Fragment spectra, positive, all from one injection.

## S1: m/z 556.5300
strong (>30%): 60.045 [C2H6NO+]
medium (5-30%): 57.070 [C4H9+] 74.060 [C3H8NO+] 81.070 [C6H9+] 95.086 [C7H11+] 264.268 [C18H34N+] 282.279 [C18H36NO+] 283.284 300.290 [C18H38NO2+] 318.300 [C18H40NO3+] 538.521 [C34H68NO3+ (loss of H2O)]
weak (<5%): 265.250 301.293 309.278
ID: Probably Cer 34:0;O3, C34H69NO4, as [M+H]+. Estimated probability 0.70. tR 8.1 min.

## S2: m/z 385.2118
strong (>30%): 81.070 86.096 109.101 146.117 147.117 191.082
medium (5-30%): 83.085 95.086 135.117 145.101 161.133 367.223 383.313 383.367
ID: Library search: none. Formula candidates: C22H29N2O4+ 0.48. Small ions: 161.133 C12H17+, 147.117 C11H15+, 146.117 C7H16NO2+, 145.101 C11H13+, 135.117 C10H15+, 109.101 C8H13+, 95.086 C7H11+, 86.096 C5H12N+, 83.085 C6H11+, 81.070 C6H9+. Often a marker: 86.096 (leucine or isoleucine immonium); isomers are possible. tR 8.6 min.

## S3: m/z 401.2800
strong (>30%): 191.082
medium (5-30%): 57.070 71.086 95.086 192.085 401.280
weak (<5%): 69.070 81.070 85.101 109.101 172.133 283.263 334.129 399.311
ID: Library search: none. Formula candidates: C24H37N2O3+ 0.55. If right, neutral C24H36N2O3, [M+H]+. If C24H37N2O3+: assigned ions: 191.082 C10H11N2O2+, 172.133 C9H18NO2+, 95.086 C7H11+, 85.101 C6H13+, 71.086 C5H11+, 57.070 C4H9+. tR 8.4 min.

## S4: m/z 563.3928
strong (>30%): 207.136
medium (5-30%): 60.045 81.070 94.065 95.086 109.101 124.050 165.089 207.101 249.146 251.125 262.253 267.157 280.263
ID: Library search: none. No confident formula. Small ions: 109.101 C8H13+, 95.086 C7H11+, 94.065 C6H8N+, 81.070 C6H9+, 60.045 C2H6NO+. tR 8.2 min.

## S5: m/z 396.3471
strong (>30%): 86.096 [C5H12N+] 132.102 [C6H14NO2+]
medium (5-30%): 69.070 [C5H9+] 83.086 [C6H11+] 87.100
weak (<5%): 57.070 81.070 95.085 97.101 109.101 121.101 133.106 135.117 380.315 [C23H42NO3+ (loss of CH4)]
ID: C24H46NO3+; most likely C24H45NO3 as [M+H]+. No structure assigned. Estimated probability 0.96. tR 8.3 min.

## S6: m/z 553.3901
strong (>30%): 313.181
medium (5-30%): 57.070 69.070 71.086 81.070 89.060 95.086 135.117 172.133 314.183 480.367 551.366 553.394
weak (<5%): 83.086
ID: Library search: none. No confident formula. Small ions: 172.133 C9H18NO2+, 135.117 C10H15+, 95.086 C7H11+, 89.060 C4H9O2+, 81.070 C6H9+, 71.086 C5H11+, 69.070 C5H9+, 57.070 C4H9+. tR 8.5 min.

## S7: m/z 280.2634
strong (>30%): 57.070 [C4H9+] 67.054 [C5H7+] 69.070 [C5H9+] 81.070 [C6H9+] 83.086 [C6H11+] 95.086 [C7H11+] 97.101 [C7H13+] 109.101 [C8H13+] 123.117 [C9H15+] 133.101 [C10H13+] 245.226 [C18H29+ (loss of H2O + NH3)] 263.237 [C18H31O+ (loss of NH3)] 280.264 [C18H34NO+ (precursor)]
medium (5-30%): 149.132 [C11H17+]
ID: The ion is C18H34NO+. Estimated probability 1.00. tR 7.2 min.

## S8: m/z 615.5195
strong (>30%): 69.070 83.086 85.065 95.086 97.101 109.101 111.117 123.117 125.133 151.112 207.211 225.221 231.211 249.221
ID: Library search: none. Formula candidates: C36H71O7+ 0.89. If right, neutral C36H70O7, [M+H]+. If C36H71O7+: fragment formulas: 249.221 C17H29O+, 231.211 C17H27+, 225.221 C15H29O+, 207.211 C15H27+, 151.112 C10H15O+, 125.133 C9H17+, 123.117 C9H15+, 111.117 C8H15+, 109.101 C8H13+, 97.101 C7H13+, 95.086 C7H11+, 85.065 C5H9O+, 83.086 C6H11+, 69.070 C5H9+. tR 8.1 min.

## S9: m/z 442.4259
strong (>30%): 60.045 [C2H6NO+] 186.185 [C11H24NO+] 282.279 [C18H36NO+] 300.290 [C18H38NO2+]
medium (5-30%): 69.070 [C5H9+] 83.086 [C6H11+] 89.060 283.282 301.293 442.427 [C27H56NO3+ (precursor)]
weak (<5%): 57.070 [C4H9+] 95.086 [C7H11+] 187.189 270.279 [C17H36NO+]
ID: Tentatively the lipid Cer 27:0;O2 (C27H55NO3, [M+H]+). Estimated probability 0.51. tR 7.4 min.

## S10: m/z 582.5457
strong (>30%): 60.045 [C2H6NO+]
medium (5-30%): 74.060 [C3H8NO+] 264.269 [C18H34N+] 265.250 282.279 [C18H36NO+] 283.283 300.290 [C18H38NO2+] 318.300 [C18H40NO3+] 564.535 [C36H70NO3+ (loss of H2O)]
weak (<5%): 81.070 [C6H9+] 83.086 [C6H11+] 95.086 [C7H11+] 109.101 [C8H13+] 301.293
ID: Tentatively the lipid Cer 36:1;O3 (C36H71NO4, [M+H]+). Estimated probability 0.63. tR 8.2 min.

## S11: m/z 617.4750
strong (>30%): 319.224 [C18H32NaO3+] 321.240 [C18H34NaO3+] 598.453 615.460
medium (5-30%): 69.070 [C5H9+] 95.086 [C7H11+] 173.069 177.054 [C10H9O3+] 320.228 322.243 333.204 [C18H30NaO4+] 597.449 598.335 599.463 [C36H64NaO5+ (loss of H2O)]
ID: Ion formula probably C36H66NaO6+. tR 8.3 min.

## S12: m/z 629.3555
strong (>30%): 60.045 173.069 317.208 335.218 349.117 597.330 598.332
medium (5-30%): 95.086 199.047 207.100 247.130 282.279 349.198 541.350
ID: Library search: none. No confident formula. Losses from the precursor: CH4O to 597.330. Small ions: 95.086 C7H11+, 60.045 C2H6NO+. tR 8.4 min.

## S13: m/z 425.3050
strong (>30%): 69.070 [C5H9+] 83.086 [C6H11+] 269.136 283.150
medium (5-30%): 57.070 [C4H9+] 81.070 [C6H9+] 95.086 [C7H11+] 109.101 [C8H13+] 115.087 121.101 [C9H13+] 123.117 [C9H15+] 135.117 [C10H15+] 270.140 284.153
ID: Ion formula probably C28H41O3+. Estimated probability 0.51. tR 8.0 min.

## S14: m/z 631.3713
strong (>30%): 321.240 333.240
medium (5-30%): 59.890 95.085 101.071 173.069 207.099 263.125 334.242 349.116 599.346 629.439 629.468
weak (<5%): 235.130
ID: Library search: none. No confident formula. Losses from the precursor: CH4O to 599.346. Small ions: 101.071 C4H9N2O+, 95.085 C7H11+. tR 8.8 min.

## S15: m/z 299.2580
strong (>30%): 57.070 [C4H9+] 69.070 [C5H9+] 71.086 [C5H11+] 81.070 [C6H9+] 83.086 [C6H11+] 85.101 [C6H13+] 95.086 [C7H11+] 97.101 [C7H13+] 109.101 [C8H13+] 111.117 [C8H15+] 123.117 [C9H15+] 133.101 [C10H13+] 155.143 [C10H19O+] 245.226 [C18H29+ (loss of 3 H2O)]
ID: C18H35O3+; most likely C18H34O3 as [M+H]+. No structure assigned. Likely class: Fatty Acyls. Estimated probability 0.84. tR 7.2 min.
Chance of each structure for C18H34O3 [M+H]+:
  9-Oxooctadecanoic acid, CCCCCCCCCC(=O)CCCCCCCC(=O)O (30%)
  10-Oxooctadecanoic acid, CCCCCCCCC(=O)CCCCCCCCC(=O)O (5%)
  FA 18:1+1O, CCCCCCCCC1OC1CCCCCCCC(=O)O (4%)
  other (61%)

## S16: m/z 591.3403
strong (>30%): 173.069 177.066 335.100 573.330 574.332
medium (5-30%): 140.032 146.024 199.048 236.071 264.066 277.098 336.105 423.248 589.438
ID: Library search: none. Formula candidates: C33H48N2NaO6+ 0.24; C28H52N2O9P+ 0.09. Losses from the precursor: H2O to 573.330. tR 8.4 min.

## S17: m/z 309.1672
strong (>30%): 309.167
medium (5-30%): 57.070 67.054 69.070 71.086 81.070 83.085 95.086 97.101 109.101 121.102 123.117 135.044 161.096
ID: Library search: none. Formula candidates: C15H26NaO5+ 0.11. Small ions: 123.117 C9H15+, 121.102 C9H13+, 109.101 C8H13+, 97.101 C7H13+, 95.086 C7H11+, 83.085 C6H11+, 81.070 C6H9+, 71.086 C5H11+, 69.070 C5H9+, 67.054 C5H7+, 57.070 C4H9+. tR 7.5 min.

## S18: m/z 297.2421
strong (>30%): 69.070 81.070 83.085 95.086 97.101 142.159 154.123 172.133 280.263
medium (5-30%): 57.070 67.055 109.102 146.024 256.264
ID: The ion is C18H33O3+. Much of the strong signal is not assigned to this ion. tR 8.4 min.

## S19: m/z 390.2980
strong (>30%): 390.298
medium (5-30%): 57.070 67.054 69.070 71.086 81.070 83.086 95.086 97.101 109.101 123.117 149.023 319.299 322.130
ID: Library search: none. No confident formula. Small ions: 123.117 C9H15+, 109.101 C8H13+, 97.101 C7H13+, 95.086 C7H11+, 83.086 C6H11+, 81.070 C6H9+, 71.086 C5H11+, 69.070 C5H9+, 67.054 C5H7+, 57.070 C4H9+. tR 7.6 min.

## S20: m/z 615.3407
strong (>30%): 173.069 [C8H10N2NaO+] 597.330 [C35H46N2NaO5+ (loss of H2O)] 598.333 615.340 [C35H48N2NaO6+ (precursor)]
medium (5-30%): 69.070 [C5H9+] 81.070 [C6H9+] 95.086 [C7H11+] 109.101 [C8H13+] 199.048 [C9H8N2NaO2+] 317.089 [C17H14N2NaO3+] 335.101 [C17H16N2NaO4+] 437.268 447.251 [C27H36NaO4+] 584.299 [C34H43NNaO6+ (loss of CH5N)]
ID: Ion formula probably C35H48N2NaO6+. Estimated probability 0.53. tR 8.0 min.

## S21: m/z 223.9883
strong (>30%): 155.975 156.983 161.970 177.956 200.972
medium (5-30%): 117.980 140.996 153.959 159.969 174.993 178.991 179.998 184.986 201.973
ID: Likely inorganic or metal-containing ion. Estimated probability 0.80. tR 7.2 min.

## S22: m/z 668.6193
strong (>30%): 60.045 [C2H6NO+] 282.279 [C18H36NO+] 283.262 300.290 [C18H38NO2+] 311.294 [C20H39O2+]
medium (5-30%): 69.070 [C5H9+] 74.060 [C3H8NO+] 95.086 [C7H11+] 264.268 [C18H34N+] 284.267 312.298 318.301 [C18H40NO3+] 650.645 666.535
ID: Ion formula probably C41H82NO5+. Estimated probability 0.57. tR 8.5 min.

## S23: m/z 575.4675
strong (>30%): 67.055 [C5H7+] 69.070 [C5H9+] 81.070 [C6H9+] 83.086 [C6H11+] 95.086 [C7H11+] 97.101 [C7H13+] 105.034 [C7H5O+] 109.101 [C8H13+] 146.024 177.066 277.217 [C18H29O2+] 282.076
medium (5-30%): 121.101 [C9H13+] 125.096 [C8H13O+]
ID: Ion formula probably C36H63O5+. Estimated probability 0.86. tR 8.6 min.

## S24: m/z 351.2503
strong (>30%): 195.099 [C9H16NaO3+] 209.115 [C10H18NaO3+] 333.203 351.251 [C19H36NaO4+ (precursor)]
medium (5-30%): 151.073 [C7H12NaO2+] 196.102 216.065 223.130 [C11H20NaO3+] 225.110 [C10H18NaO4+] 277.140 289.214 [C17H30NaO2+ (loss of C2H6O2)] 334.208
weak (<5%): 210.119 307.224 [C17H32NaO3+ (loss of C2H4O)]
ID: C19H36NaO4+; most likely C19H36O4 as [M+Na]+. No structure assigned. Estimated probability 0.75. tR 8.3 min.
Chance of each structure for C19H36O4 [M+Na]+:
  methyl 7-[3-(1-hydroxynonyl)oxiran-2-yl]heptanoate, CCCCCCCCC(O)C1OC1CCCCCCC(=O)OC (6%)
  other (94%)

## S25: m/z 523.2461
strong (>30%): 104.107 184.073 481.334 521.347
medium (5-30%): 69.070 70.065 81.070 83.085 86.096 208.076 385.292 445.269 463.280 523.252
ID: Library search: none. No confident formula. Small ions: 104.107 C5H14NO+, 86.096 C5H12N+, 83.085 C6H11+, 81.070 C6H9+, 70.065 C4H8N+, 69.070 C5H9+. Often a marker: 104.107 (choline); isomers are possible. tR 7.3 min.

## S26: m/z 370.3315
strong (>30%): 86.096 [C5H12N+] 104.071 [C4H10NO2+] 132.102 [C6H14NO2+] 268.263 [C17H34NO+] 368.425
medium (5-30%): 57.070 [C4H9+] 71.086 [C5H11+] 81.070 [C6H9+] 83.086 [C6H11+] 86.060 [C4H8NO+] 95.086 [C7H11+] 109.101 [C8H13+] 328.263 329.265
ID: The ion is C22H44NO3+. Estimated probability 1.00. tR 8.2 min.

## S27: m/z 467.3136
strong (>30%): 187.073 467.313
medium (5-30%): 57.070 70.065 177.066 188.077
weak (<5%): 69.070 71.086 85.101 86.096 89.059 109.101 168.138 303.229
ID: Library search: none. No confident formula. Small ions: 89.059 C4H9O2+, 86.096 C5H12N+, 85.101 C6H13+, 71.086 C5H11+, 70.065 C4H8N+, 69.070 C5H9+, 57.070 C4H9+. tR 8.5 min.

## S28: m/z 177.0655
strong (>30%): 146.024 177.066 [C9H9N2O2+ (precursor)]
medium (5-30%): 58.066 119.049 [C8H7O+ (loss of CH2N2O)] 147.027 155.975 160.076
weak (<5%): 96.923 121.102 149.024 164.035 175.098
ID: C9H9N2O2+; most likely C9H8N2O2 as [M+H]+. No structure assigned. Estimated probability 0.84. tR 8.4 min.
Chance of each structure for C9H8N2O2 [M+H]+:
  3-methyl-1H-quinazoline-2,4-dione, Cn1c(=O)[nH]c2ccccc2c1=O (27%)
  other (73%)

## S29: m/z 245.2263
strong (>30%): 124.087 245.226 [C18H29+ (precursor)]
medium (5-30%): 81.070 [C6H9+] 95.086 [C7H11+] 107.086 [C8H11+] 119.086 [C9H11+] 121.101 [C9H13+] 133.101 [C10H13+] 135.117 [C10H15+] 147.117 [C11H15+ (loss of C7H14)] 149.133 [C11H17+ (loss of C7H12)] 161.133 [C12H17+ (loss of C6H12)] 163.148 [C12H19+ (loss of C6H10)] 175.148 [C13H19+ (loss of C5H10)]
ID: The ion is C18H29+. Estimated probability 1.00. tR 7.2 min.
Chance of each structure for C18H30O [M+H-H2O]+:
  octadeca-7,9,12,15-tetraen-6-ol, CCC=CCC=CCC=CC=CC(O)CCCCC (5%)
  other (95%)

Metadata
Listed for the study as a whole: Alternaria sp. CIGOM4, Penicillium echinulatum CONTIG4, Biatriospora sp. CIGOM2, Penicillium sp. CIGOM10
Acquired on: Q Exactive Plus
Sample metadata: material: rice culture organic extract
Data set: CIGOM SELECTED 15 g 20210726 MASSIVE
Accession: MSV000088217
